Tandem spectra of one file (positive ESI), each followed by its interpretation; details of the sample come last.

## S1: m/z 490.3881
m/z:83.091 | int:47
m/z:88.115 | int:46
m/z:100.112 | int:526 | ion:C6H14N+
m/z:149.025 | int:21
m/z:184.075 | int:16
m/z:212.138 | int:25
m/z:301.144 | int:20
m/z:378.088 | int:22
m/z:405.268 | int:58
m/z:455.335 | int:92
m/z:490.389 | int:1000 | ion:C30H52NO4+ (precursor)
Tentative composition C30H52NO4+. Confidence 0.51. Eluted at 3.4 min.

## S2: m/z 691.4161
m/z:301.140 | int:318 | ion:C16H22NaO4+
m/z:413.266 | int:1000
m/z:691.416 | int:387 | ion:C40H60NaO8+ (precursor)
Ion formula C40H60NaO8+; adduct and structure open. A better scan would help confirm this. Confidence 0.91. Eluted at 3.4 min.

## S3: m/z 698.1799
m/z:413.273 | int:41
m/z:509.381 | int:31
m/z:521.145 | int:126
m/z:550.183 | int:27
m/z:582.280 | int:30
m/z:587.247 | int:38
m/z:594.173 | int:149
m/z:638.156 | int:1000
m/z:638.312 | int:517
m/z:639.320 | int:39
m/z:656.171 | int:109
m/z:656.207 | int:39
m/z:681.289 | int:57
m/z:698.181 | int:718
Mass differences fit C2H2O to 656.171, C2H4O2 to 638.156. Eluted at 3.4 min.

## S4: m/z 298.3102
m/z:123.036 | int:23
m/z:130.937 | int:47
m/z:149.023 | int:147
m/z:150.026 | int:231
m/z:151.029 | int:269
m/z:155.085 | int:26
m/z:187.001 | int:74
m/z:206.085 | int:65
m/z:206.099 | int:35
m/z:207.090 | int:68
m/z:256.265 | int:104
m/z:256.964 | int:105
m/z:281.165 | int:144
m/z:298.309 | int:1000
Unassigned. Eluted at 3.4 min.

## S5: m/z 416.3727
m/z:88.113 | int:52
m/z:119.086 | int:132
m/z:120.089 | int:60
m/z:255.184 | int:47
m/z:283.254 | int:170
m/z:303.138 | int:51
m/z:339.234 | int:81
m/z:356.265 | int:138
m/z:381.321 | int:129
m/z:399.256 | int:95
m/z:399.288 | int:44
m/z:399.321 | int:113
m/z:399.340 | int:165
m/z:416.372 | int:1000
Ion formula C24H50NO4+; adduct and structure open. A better scan would help confirm this. Eluted at 3.4 min.

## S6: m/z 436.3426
m/z:149.023 | int:360 | ion:C8H5O3+
m/z:167.033 | int:144 | ion:C8H7O4+
m/z:279.162 | int:62
m/z:335.150 | int:25
m/z:377.110 | int:51
m/z:377.132 | int:77
m/z:391.286 | int:401 | ion:C24H39O4+
m/z:391.359 | int:27
m/z:395.093 | int:40
m/z:395.297 | int:54
m/z:401.342 | int:27
m/z:419.321 | int:104
m/z:419.393 | int:45
m/z:436.339 | int:1000 | ion:C26H46NO4+ (precursor)
Tentative composition C26H46NO4+. A better scan would help confirm this. Confidence 0.83. Eluted at 3.4 min.
Possible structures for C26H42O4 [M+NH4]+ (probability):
Diisononyl phthalate, CC(C)CCCCCCOC(=O)c1ccccc1C(=O)OCCCCCCC(C)C: 28%
Dinonyl phthalate, CCCCCCCCCOC(=O)c1ccccc1C(=O)OCCCCCCCCC: 7%
2-octadecoxycarbonylbenzoic acid, CCCCCCCCCCCCCCCCCCOC(=O)c1ccccc1C(=O)O: 7%
Octyl decyl phthalate, CCCCCCCCCCOC(=O)c1ccccc1C(=O)OCCCCCCCC: 5%
something else: 53%

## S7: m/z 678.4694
m/z:184.072 | int:154 | ion:C5H15NO4P+
m/z:580.540 | int:9
m/z:616.167 | int:9
m/z:617.185 | int:8
m/z:618.187 | int:107
m/z:637.303 | int:8
m/z:661.442 | int:6 | ion:C35H66O9P+
m/z:678.470 | int:1000 | ion:C35H69NO9P+ (precursor)
Tentatively the lipid PC 27:1;O (C35H68NO9P, [M+H]+). Confidence 0.67. Eluted at 3.5 min.

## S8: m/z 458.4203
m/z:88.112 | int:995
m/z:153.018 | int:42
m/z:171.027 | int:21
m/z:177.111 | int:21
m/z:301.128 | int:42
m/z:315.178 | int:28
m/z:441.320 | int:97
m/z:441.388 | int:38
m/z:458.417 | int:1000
Formula candidates: C27H56NO4+, score 0.71. Low-mass fragments fit 88.112 C5H14N+. Eluted at 3.5 min.

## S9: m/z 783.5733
m/z:393.297 | int:1000
m/z:413.265 | int:405 | ion:C24H38NaO4+
m/z:783.577 | int:529 | ion:C46H80NaO8+ (precursor)
C46H80NaO8+; most likely C46H80O8 as [M+Na]+. No structure assigned. Confidence 0.83. Eluted at 3.5 min.

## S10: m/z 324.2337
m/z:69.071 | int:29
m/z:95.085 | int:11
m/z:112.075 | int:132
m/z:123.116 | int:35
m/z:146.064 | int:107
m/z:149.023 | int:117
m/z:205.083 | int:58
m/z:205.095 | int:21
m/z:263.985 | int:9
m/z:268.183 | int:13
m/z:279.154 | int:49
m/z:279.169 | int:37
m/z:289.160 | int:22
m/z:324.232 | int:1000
Low-mass fragments fit 123.116 C9H15+, 95.085 C7H11+. Eluted at 3.5 min.

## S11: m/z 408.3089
m/z:71.087 | int:29
m/z:113.132 | int:23
m/z:149.023 | int:1000 | ion:C8H5O3+
m/z:167.033 | int:152 | ion:C8H7O4+
m/z:261.148 | int:33
m/z:279.158 | int:104 | ion:C16H23O4+
m/z:391.284 | int:580 | ion:C24H39O4+
C24H42NO4+; most likely C24H38O4 as [M+NH4]+. No structure assigned. Confidence 0.87. Eluted at 3.5 min.
Possible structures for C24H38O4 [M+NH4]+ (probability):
Bis(2-ethylhexyl) terephthalate, CCCCC(CC)COC(=O)c1ccc(C(=O)OCC(CC)CCCC)cc1: 30%
bis(2-ethylhexyl) benzene-1,3-dicarboxylate, CCCCC(CC)COC(=O)c1cccc(C(=O)OCC(CC)CCCC)c1: 9%
dioctyl benzene-1,4-dicarboxylate, CCCCCCCCOC(=O)c1ccc(C(=O)OCCCCCCCC)cc1: 6%
bis(6-methylheptyl) benzene-1,3-dicarboxylate, CC(C)CCCCCOC(=O)c1cccc(C(=O)OCCCCCC(C)C)c1: 4%
dioctyl benzene-1,3-dicarboxylate, CCCCCCCCOC(=O)c1cccc(C(=O)OCCCCCCCC)c1: 4%
something else: 47%

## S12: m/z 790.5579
m/z:184.072 | int:120 | ion:C5H15NO4P+
m/z:650.445 | int:5
m/z:690.463 | int:7
m/z:772.547 | int:163 | ion:C42H79NO9P+
m/z:788.034 | int:6
m/z:790.559 | int:1000 | ion:C42H81NO10P+ (precursor)
Tentative composition C42H81NO10P+. Class: Glycerophospholipids. Confidence 0.90. Eluted at 3.6 min.

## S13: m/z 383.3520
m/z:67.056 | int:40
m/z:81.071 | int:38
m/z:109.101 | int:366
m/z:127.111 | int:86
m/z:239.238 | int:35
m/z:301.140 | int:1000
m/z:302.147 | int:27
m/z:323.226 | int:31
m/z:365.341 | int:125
Tentative composition C24H47O3+. Eluted at 3.7 min.

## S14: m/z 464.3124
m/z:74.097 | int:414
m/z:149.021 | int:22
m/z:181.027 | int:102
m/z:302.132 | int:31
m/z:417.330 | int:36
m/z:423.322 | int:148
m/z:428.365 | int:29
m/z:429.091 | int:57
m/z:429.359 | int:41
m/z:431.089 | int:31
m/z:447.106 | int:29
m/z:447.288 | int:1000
Formula candidates: C23H47NO6P+, score 0.64. If C23H47NO6P+: peaks explained: 447.288 C23H44O6P+, 74.097 C4H12N+. Eluted at 3.7 min.

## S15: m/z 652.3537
m/z:467.142 | int:35
m/z:523.204 | int:84
m/z:579.267 | int:125
m/z:635.326 | int:1000 | ion:C34H53O7P2+
m/z:652.351 | int:147 | ion:C34H56NO7P2+ (precursor)
Tentative composition C34H56NO7P2+. Confidence 0.57. Eluted at 3.7 min.

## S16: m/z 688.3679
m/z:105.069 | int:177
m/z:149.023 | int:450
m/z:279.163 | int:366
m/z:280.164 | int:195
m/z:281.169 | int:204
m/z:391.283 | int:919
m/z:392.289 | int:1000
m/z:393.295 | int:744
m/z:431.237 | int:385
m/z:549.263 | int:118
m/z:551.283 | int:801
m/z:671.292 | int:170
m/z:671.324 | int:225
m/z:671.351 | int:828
Low-mass fragments fit 105.069 C8H9+. Eluted at 3.7 min.

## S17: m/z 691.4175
m/z:301.140 | int:330 | ion:C16H22NaO4+
m/z:413.267 | int:1000
m/z:691.416 | int:369 | ion:C40H60NaO8+ (precursor)
Ion formula C40H60NaO8+; adduct and structure open. A better scan would help confirm this. Confidence 0.93. Eluted at 3.8 min.

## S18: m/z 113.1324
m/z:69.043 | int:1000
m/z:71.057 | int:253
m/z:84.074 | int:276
Tentative composition C8H17+. Eluted at 3.8 min.

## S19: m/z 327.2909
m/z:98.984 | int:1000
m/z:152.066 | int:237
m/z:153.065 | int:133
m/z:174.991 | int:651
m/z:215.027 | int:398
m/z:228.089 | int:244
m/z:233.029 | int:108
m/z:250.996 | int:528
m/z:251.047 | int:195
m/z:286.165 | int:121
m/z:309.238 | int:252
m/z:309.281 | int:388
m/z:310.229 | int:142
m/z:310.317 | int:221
Mass differences fit H2O to 309.281. Eluted at 3.8 min.

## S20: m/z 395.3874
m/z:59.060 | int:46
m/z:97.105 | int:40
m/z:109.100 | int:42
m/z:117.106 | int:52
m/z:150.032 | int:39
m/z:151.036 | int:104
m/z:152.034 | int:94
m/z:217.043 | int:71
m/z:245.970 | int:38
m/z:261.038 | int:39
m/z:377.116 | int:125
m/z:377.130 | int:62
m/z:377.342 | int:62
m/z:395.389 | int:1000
Tentative composition C26H51O2+. A better scan would help confirm this. Eluted at 3.8 min.

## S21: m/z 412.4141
m/z:69.071 | int:29
m/z:97.102 | int:25
m/z:109.104 | int:25
m/z:111.114 | int:29
m/z:123.116 | int:26
m/z:137.132 | int:31
m/z:151.154 | int:23
m/z:177.163 | int:32
m/z:179.188 | int:45
m/z:314.183 | int:33
m/z:356.234 | int:263
m/z:395.282 | int:23
m/z:395.388 | int:1000 | ion:C26H51O2+
m/z:412.415 | int:167 | ion:C26H54NO2+ (precursor)
Tentative composition C26H54NO2+. This ion alone may not settle the call. Confidence 0.72. Eluted at 3.8 min.

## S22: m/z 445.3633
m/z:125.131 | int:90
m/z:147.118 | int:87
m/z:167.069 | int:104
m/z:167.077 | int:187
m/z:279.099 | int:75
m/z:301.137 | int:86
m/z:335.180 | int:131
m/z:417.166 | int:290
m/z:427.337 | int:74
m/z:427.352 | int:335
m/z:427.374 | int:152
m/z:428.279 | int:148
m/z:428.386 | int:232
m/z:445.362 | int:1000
Mass differences fit H2O to 427.352. Low-mass fragments fit 125.131 C9H17+. Eluted at 3.8 min.

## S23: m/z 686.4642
m/z:149.022 | int:264 | ion:C8H5O3+
m/z:167.033 | int:72 | ion:C8H7O4+
m/z:205.084 | int:82 | ion:C12H13O3+
m/z:261.148 | int:34
m/z:279.157 | int:391 | ion:C16H23O4+
m/z:391.284 | int:1000 | ion:C24H39O4+
m/z:408.312 | int:46 | ion:C24H42NO4+
m/z:686.461 | int:130 | ion:C40H64NO8+ (precursor)
Tentative composition C40H64NO8+. This ion alone may not settle the call. Confidence 0.83. Eluted at 3.9 min.

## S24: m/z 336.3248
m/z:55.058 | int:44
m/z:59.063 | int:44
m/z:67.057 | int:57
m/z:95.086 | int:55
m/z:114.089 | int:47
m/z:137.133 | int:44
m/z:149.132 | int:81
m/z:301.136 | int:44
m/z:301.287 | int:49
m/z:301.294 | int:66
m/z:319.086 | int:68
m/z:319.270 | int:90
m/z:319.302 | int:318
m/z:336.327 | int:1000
Tentative composition C22H42NO+. Eluted at 3.9 min.

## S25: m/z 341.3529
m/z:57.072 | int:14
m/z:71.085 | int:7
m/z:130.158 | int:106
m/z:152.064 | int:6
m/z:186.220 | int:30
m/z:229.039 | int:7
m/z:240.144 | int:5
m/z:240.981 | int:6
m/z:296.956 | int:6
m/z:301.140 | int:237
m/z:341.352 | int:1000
Ion formula C21H45N2O+; adduct and structure open. A better scan would help confirm this. Eluted at 3.9 min.

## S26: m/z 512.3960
m/z:323.329 | int:71 | ion:C22H43O+
m/z:335.336 | int:96
m/z:361.302 | int:70
m/z:379.355 | int:294 | ion:C25H47O2+
m/z:381.342 | int:84
m/z:407.356 | int:90
m/z:421.367 | int:712 | ion:C27H49O3+
m/z:431.350 | int:100 | ion:C28H47O3+
m/z:435.344 | int:76 | ion:C27H47O4+
m/z:449.363 | int:243 | ion:C28H49O4+
m/z:467.374 | int:424 | ion:C28H51O5+
m/z:477.358 | int:323 | ion:C29H49O5+
m/z:495.367 | int:594 | ion:C29H51O6+
m/z:512.393 | int:1000 | ion:C29H54NO6+ (precursor)
C29H54NO6+; most likely C29H50O6 as [M+NH4]+. No structure assigned. Confidence 0.87. Eluted at 3.9 min.

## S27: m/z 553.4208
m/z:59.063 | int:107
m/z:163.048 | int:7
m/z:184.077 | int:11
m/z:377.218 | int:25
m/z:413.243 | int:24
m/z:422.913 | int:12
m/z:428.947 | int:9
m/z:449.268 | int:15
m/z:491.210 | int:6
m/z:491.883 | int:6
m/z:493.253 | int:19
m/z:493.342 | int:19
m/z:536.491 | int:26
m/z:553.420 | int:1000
Tentative composition C31H57N2O6+. This ion alone may not settle the call. Eluted at 3.9 min.

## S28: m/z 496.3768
m/z:62.063 | int:25
m/z:104.109 | int:61
m/z:153.053 | int:43
m/z:184.074 | int:262 | ion:C5H15NO4P+
m/z:313.272 | int:25
m/z:413.271 | int:113
m/z:414.270 | int:1000
m/z:419.354 | int:161
m/z:453.317 | int:75
m/z:453.335 | int:182 | ion:C23H50O6P+
m/z:461.361 | int:328
m/z:478.323 | int:74
m/z:478.368 | int:189 | ion:C25H53NO5P+
m/z:479.390 | int:25
Ion formula C25H55NO6P+; adduct and structure open. Confidence 0.92. Eluted at 4.0 min.

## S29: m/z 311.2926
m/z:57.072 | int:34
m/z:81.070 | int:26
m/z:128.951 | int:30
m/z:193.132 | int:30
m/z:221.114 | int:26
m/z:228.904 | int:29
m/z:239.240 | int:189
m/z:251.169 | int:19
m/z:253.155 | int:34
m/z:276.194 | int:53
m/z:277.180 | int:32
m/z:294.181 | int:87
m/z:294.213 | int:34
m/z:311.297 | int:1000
Low-mass fragments fit 81.070 C6H9+. Eluted at 4.0 min.

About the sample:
Sample origin: Mus musculus
Sample: strain: C57BL/6; time: 16 weeks of age; material: plasma; treatment: high-fat diet plus streptozotocin
Title: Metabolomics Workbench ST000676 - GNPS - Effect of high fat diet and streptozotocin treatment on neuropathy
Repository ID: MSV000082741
